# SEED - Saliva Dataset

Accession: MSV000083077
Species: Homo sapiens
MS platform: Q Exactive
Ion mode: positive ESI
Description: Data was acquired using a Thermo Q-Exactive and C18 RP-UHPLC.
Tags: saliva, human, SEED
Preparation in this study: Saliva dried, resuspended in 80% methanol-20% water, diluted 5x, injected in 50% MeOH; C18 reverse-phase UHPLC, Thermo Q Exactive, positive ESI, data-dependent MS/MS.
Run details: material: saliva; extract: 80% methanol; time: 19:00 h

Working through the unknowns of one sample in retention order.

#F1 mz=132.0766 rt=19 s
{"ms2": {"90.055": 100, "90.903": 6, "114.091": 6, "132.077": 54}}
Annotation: [M+H]+ of C4H9N3O2, probably Creatine, CN(CC(=O)O)C(=N)N. Likely class: Carboxylic acids and derivatives.
Annotated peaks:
- 90.055 C3H8NO2+ loss of CH2N2
- 132.077 C4H10N3O2+ precursor
Possible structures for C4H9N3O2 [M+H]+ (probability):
- Creatine, CN(CC(=O)O)C(=N)N: 0.83
- other: 0.17

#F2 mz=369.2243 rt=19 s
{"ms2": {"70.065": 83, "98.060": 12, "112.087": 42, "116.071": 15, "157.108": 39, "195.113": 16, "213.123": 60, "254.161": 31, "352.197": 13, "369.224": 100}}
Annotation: [M+H]+ of C16H28N6O4; probably H-arg-pro-pro-oh sulfate salt, NC(N)=NCCCC(N)C(=O)N1CCCC1C(=O)N1CCCC1C(=O)O or a near isomer. Likely class: Polypeptides.
Annotated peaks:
- 70.065 C4H8N+
- 98.060 C5H8NO+
- 112.087 C5H10N3+
- 116.071 C5H10NO2+
- 157.108 C6H13N4O+
- 195.113 C10H15N2O2+
- 213.123 C10H17N2O3+
- 254.161 C11H20N5O2+
- 352.197 C16H26N5O4+ loss of NH3
- 369.224 C16H29N6O4+ precursor
Possible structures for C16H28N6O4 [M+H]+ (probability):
- H-arg-pro-pro-oh sulfate salt, NC(N)=NCCCC(N)C(=O)N1CCCC1C(=O)N1CCCC1C(=O)O: 0.76
- other: 0.24

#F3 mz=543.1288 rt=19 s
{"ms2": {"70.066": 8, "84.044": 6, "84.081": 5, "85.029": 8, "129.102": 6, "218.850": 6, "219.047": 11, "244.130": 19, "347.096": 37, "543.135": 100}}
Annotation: Low-mass fragments fit 129.102 C6H13N2O+, 85.029 C4H5O2+, 84.081 C5H10N+, 84.044 C4H6NO+, 70.066 C4H8N+. Commonly read as 84.044 (glutamate or glutamine fragment), 70.066 (proline immonium), though other structures fit.

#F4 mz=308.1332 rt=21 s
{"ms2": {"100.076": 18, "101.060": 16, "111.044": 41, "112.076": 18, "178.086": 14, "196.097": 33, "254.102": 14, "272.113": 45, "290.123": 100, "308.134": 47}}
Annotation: C12H22NO8+; most likely C12H21NO8 as [M+H]+. No structure assigned. Likely class: Carboxylic acids and derivatives. A better scan would help confirm this.
Annotated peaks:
- 100.076 C5H10NO+
- 101.060 C5H9O2+
- 111.044 C6H7O2+
- 112.076 C6H10NO+
- 178.086 C10H12NO2+
- 196.097 C10H14NO3+
- 254.102 C12H16NO5+ loss of 3 H2O
- 272.113 C12H18NO6+ loss of 2 H2O
- 290.123 C12H20NO7+ loss of H2O
- 308.134 C12H22NO8+ precursor

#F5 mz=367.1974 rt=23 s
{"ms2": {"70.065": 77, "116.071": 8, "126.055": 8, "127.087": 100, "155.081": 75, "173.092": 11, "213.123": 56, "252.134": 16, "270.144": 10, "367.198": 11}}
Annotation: [M+H]+ of C17H26N4O5; a weak lead is NCC(=O)N1CCCC1C(=O)N1CCCC1C(=O)N1CCCC1C(=O)O or something close to it. Likely class: Polypeptides.
Annotated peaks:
- 70.065 C4H8N+
- 116.071 C5H10NO2+
- 126.055 C6H8NO2+
- 127.087 C6H11N2O+
- 155.081 C7H11N2O2+
- 173.092 C7H13N2O3+
- 213.123 C10H17N2O3+
- 252.134 C12H18N3O3+
- 270.144 C12H20N3O4+ loss of C5H7NO
- 367.198 C17H27N4O5+ precursor
Possible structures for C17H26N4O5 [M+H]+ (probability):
- NCC(=O)N1CCCC1C(=O)N1CCCC1C(=O)N1CCCC1C(=O)O: 0.65
- other: 0.35

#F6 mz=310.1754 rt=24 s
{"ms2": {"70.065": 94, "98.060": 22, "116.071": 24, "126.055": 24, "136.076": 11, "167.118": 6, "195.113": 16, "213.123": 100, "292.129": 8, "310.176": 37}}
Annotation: [M+H]+ of C15H23N3O4; probably Pro-Pro-Pro, O=C(O)C1CCCN1C(=O)C1CCCN1C(=O)C1CCCN1 or a near isomer. Likely class: Polypeptides.
Annotated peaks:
- 70.065 C4H8N+
- 98.060 C5H8NO+
- 116.071 C5H10NO2+
- 126.055 C6H8NO2+
- 136.076 C8H10NO+
- 167.118 C9H15N2O+
- 195.113 C10H15N2O2+
- 213.123 C10H17N2O3+ loss of C5H7NO
- 310.176 C15H24N3O4+ precursor
Possible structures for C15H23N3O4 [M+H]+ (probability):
- Pro-Pro-Pro, O=C(O)C1CCCN1C(=O)C1CCCN1C(=O)C1CCCN1: 0.78
- other: 0.22

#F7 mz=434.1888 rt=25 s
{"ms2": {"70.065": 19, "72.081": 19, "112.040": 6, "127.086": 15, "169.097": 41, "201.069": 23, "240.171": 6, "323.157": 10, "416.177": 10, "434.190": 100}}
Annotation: C17H32N5O4S2+; most likely C17H31N5O4S2 as [M+H]+. No structure assigned. Likely class: Carboxylic acids and derivatives.
Annotated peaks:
- 70.065 C4H8N+
- 72.081 C4H10N+
- 112.040 C5H6NO2+
- 127.086 C6H11N2O+
- 169.097 C8H13N2O2+
- 201.069 C8H13N2O2S+
- 240.171 C12H22N3O2+
- 323.157 C12H27N4O2S2+
- 416.177 C17H30N5O3S2+ loss of H2O
- 434.190 C17H32N5O4S2+ precursor

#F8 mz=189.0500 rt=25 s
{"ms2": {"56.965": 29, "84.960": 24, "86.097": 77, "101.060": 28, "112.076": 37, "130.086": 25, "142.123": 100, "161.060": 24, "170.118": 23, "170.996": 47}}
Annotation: Unknown.

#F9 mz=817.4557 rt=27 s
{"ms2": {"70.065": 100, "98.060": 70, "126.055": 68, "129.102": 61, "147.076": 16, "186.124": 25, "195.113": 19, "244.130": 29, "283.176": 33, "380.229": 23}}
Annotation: Ion formula probably C38H61N10O10+. Likely class: Polypeptides.
Annotated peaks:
- 70.065 C4H8N+
- 98.060 C5H8NO+
- 126.055 C6H8NO2+
- 129.102 C6H13N2O+
- 147.076 C5H11N2O3+
- 186.124 C8H16N3O2+
- 195.113 C10H15N2O2+

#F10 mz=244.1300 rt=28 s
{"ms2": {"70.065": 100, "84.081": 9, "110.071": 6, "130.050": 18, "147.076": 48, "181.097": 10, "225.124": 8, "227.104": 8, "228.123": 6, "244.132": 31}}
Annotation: [M+H]+ of C10H17N3O4; probably Pro-Gln, NC(=O)CCC(NC(=O)C1CCCN1)C(=O)O or a near isomer. Likely class: Carboxylic acids and derivatives.
Annotated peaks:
- 70.065 C4H8N+
- 84.081 C5H10N+
- 110.071 C5H8N3+
- 130.050 C5H8NO3+
- 147.076 C5H11N2O3+ loss of C5H7NO
- 181.097 C9H13N2O2+ loss of CH5NO2
- 244.132 C10H18N3O4+ precursor
Possible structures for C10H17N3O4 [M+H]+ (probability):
- Pro-Gln, NC(=O)CCC(NC(=O)C1CCCN1)C(=O)O: 0.79
- other: 0.21

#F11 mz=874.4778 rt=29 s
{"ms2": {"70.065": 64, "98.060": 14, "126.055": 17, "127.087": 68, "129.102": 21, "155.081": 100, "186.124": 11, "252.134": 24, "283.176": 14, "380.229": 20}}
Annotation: C40H64N11O11+; most likely C40H63N11O11 as [M+H]+. No structure assigned. Likely class: Polypeptides.
Annotated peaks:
- 70.065 C4H8N+
- 98.060 C5H8NO+
- 126.055 C6H8NO2+
- 127.087 C6H11N2O+
- 129.102 C6H13N2O+
- 155.081 C7H11N2O2+
- 186.124 C8H16N3O2+
- 252.134 C12H18N3O3+
- 283.176 C13H23N4O3+
Possible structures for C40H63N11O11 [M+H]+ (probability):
- NCCCCC(NC(=O)CNC(=O)C1CCCN1C(=O)C1CCCN1C(=O)C1CCCN1C(=O)C1CCCN1C(=O)CN)C(=O)N1CCCC1C(=O)NC(CCC(N)=O)C(=O)O (in silico): 0.14
- other: 0.86

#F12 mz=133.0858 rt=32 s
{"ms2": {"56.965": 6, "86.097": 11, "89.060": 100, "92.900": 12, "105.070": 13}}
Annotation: Low-mass fragments fit 89.060 C4H9O2+. Commonly read as 89.060 (polyethylene glycol unit), though other structures fit.

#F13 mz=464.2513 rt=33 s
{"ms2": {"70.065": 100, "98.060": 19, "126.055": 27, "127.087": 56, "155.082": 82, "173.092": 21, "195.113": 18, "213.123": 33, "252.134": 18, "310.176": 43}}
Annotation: [M+H]+ of C22H33N5O6; probably NCC(=O)N1CCCC1C(=O)N1CCCC1C(=O)N1CCCC1C(=O)N1CCCC1C(=O)O or a near isomer. Likely class: Polypeptides.
Annotated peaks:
- 70.065 C4H8N+
- 98.060 C5H8NO+
- 126.055 C6H8NO2+
- 127.087 C6H11N2O+
- 155.082 C7H11N2O2+
- 173.092 C7H13N2O3+
- 195.113 C10H15N2O2+
- 213.123 C10H17N2O3+
- 252.134 C12H18N3O3+
- 310.176 C15H24N3O4+
Possible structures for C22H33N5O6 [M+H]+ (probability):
- NCC(=O)N1CCCC1C(=O)N1CCCC1C(=O)N1CCCC1C(=O)N1CCCC1C(=O)O: 0.75
- other: 0.25

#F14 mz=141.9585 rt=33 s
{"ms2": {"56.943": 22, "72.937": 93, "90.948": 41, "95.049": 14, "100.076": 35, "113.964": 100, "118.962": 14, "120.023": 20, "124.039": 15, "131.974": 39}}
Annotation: Probably not a sample metabolite as such: iron adduct ion, FeC3H4NO2+.

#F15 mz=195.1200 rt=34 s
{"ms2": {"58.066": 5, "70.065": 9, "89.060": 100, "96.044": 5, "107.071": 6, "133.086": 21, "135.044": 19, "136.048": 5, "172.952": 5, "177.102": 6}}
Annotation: Low-mass fragments fit 70.065 C4H8N+.

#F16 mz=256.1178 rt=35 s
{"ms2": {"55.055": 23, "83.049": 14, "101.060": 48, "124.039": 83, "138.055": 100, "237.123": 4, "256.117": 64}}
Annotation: Ion formula probably C12H18NO5+. Another ion of the same compound would help confirm this.
Annotated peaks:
- 55.055 C4H7+
- 83.049 C5H7O+
- 101.060 C5H9O2+
- 124.039 C6H6NO2+
- 138.055 C7H8NO2+
- 256.117 C12H18NO5+ precursor

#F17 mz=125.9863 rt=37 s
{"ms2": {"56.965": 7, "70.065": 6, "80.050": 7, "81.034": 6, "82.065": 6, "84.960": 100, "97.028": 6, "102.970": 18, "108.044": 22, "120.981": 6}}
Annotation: Probably not a sample metabolite as such: calcium adduct ion, CaC3H4NO2+.

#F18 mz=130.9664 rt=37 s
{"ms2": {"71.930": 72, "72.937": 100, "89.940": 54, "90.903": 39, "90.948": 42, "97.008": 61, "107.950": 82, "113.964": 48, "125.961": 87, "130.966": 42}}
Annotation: Probably not a sample metabolite as such: iron adduct ion, FeC2H5NO2+.

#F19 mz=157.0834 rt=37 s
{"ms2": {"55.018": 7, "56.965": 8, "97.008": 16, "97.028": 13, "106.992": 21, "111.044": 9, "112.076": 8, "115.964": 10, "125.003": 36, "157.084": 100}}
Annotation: Ion formula probably C6H14NaO3+. A better scan would help confirm this.

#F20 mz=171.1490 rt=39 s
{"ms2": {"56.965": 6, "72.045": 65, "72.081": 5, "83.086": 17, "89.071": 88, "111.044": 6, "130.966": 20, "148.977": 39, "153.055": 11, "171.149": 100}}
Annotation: Tentatively 3-Cyclohexyl-1,1-dimethylurea, CN(C)C(=O)NC1CCCCC1 (C9H18N2O, [M+H]+).
Annotated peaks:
- 72.045 C3H6NO+ loss of C6H13N
- 72.081 C4H10N+ loss of C5H9NO
- 83.086 C6H11+ loss of C3H8N2O
- 89.071 C3H9N2O+ loss of C6H10
- 171.149 C9H19N2O+ precursor
Possible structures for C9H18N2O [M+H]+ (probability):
- 3-Cyclohexyl-1,1-dimethylurea, CN(C)C(=O)NC1CCCCC1: 0.57
- other: 0.43

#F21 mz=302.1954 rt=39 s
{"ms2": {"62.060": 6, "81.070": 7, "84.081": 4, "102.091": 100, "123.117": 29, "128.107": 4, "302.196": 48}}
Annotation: Tentatively CC1(C)CC(OC(=O)CCC(=O)O)CC(C)(C)N1CCO (C15H27NO5, [M+H]+).
Annotated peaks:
- 62.060 C2H8NO+
- 81.070 C6H9+
- 84.081 C5H10N+
- 102.091 C5H12NO+
- 123.117 C9H15+
- 128.107 C7H14NO+
- 302.196 C15H28NO5+ precursor
Possible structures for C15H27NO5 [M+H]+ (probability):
- CC1(C)CC(OC(=O)CCC(=O)O)CC(C)(C)N1CCO: 0.66
- CC1(C)CC(O)CC(C)(C)N1CCOC(=O)CCC(=O)O: 0.05
- CCON1C(C)(C)CC(OC(=O)CCC(=O)O)CC1(C)C: 0.04
- CC(O)N1C(C)(C)CC(OC(=O)CCC(=O)O)CC1(C)C: 0.03
- other: 0.22

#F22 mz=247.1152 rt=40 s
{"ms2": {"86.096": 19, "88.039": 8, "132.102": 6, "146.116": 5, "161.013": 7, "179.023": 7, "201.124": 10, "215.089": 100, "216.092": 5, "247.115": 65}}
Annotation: Mass differences fit CH4O to 215.089. Low-mass fragments fit 88.039 C3H6NO2+, 86.096 C5H12N+. Commonly read as 86.096 (leucine or isoleucine immonium), though other structures fit.

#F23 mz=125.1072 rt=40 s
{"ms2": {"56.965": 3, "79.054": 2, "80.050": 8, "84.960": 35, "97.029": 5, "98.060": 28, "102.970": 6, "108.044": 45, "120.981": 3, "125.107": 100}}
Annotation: The ion is C7H13N2+. A better scan would help confirm this. Some main peaks are unassigned, so the spectrum may be mixed.

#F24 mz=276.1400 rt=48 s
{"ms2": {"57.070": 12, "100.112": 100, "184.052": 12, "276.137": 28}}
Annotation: Low-mass fragments fit 100.112 C6H14N+, 57.070 C4H9+.

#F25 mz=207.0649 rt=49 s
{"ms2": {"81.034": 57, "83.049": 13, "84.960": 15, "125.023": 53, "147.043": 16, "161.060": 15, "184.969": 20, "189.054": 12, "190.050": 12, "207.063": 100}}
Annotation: Mass differences fit H2O to 189.054, CH2O2 to 161.060, C2H4O2 to 147.043. Low-mass fragments fit 125.023 C6H5O3+, 83.049 C5H7O+, 81.034 C5H5O+.

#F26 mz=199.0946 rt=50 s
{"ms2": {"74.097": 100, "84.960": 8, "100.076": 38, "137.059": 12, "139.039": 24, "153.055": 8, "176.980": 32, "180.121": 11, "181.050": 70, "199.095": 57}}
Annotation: Low-mass fragments fit 153.055 C8H9O3+, 139.039 C7H7O3+.

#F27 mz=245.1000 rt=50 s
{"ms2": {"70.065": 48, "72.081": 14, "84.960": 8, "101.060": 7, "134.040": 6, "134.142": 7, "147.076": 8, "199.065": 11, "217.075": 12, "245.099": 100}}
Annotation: Low-mass fragments fit 101.060 C5H9O2+, 72.081 C4H10N+, 70.065 C4H8N+. Commonly read as 70.065 (proline immonium), though other structures fit.

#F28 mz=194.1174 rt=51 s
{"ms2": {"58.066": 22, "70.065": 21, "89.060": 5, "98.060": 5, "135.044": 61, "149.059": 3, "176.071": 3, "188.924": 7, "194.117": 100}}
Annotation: Tentatively (4-carboxyphenyl)methyl-trimethylazanium, C[N+](C)(C)Cc1ccc(C(=O)O)cc1 (C11H16NO2, [M]+).
Annotated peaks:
- 58.066 C3H8N+
- 70.065 C4H8N+
- 98.060 C5H8NO+ loss of C6H8O
- 135.044 C8H7O2+ loss of C3H9N
- 149.059 C9H9O2+ loss of C2H7N
- 194.117 C11H16NO2+ precursor
Possible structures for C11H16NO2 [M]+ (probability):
- (4-carboxyphenyl)methyl-trimethylazanium, C[N+](C)(C)Cc1ccc(C(=O)O)cc1: 0.54
- (3-carboxyphenyl)methyl-trimethylazanium, C[N+](C)(C)Cc1cccc(C(=O)O)c1: 0.06
- other: 0.40

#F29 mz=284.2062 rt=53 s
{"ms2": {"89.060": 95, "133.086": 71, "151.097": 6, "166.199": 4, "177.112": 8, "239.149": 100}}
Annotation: Tentatively 3,6,9,12,15-Pentaoxaheptadecan-1-ol, CCOCCOCCOCCOCCOCCO (C12H26O6, [M+NH4]+). Likely class: Organooxygen compounds.
Annotated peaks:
- 89.060 C4H9O2+
- 133.086 C6H13O3+
- 151.097 C6H15O4+
- 239.149 C10H23O6+ loss of C2H7N
Possible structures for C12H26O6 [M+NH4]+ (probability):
- 3,6,9,12,15-Pentaoxaheptadecan-1-ol, CCOCCOCCOCCOCCOCCO: 0.54
- other: 0.46

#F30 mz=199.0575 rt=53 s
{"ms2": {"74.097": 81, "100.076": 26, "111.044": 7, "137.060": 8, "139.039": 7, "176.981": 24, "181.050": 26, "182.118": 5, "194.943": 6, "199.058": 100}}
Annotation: Unknown.
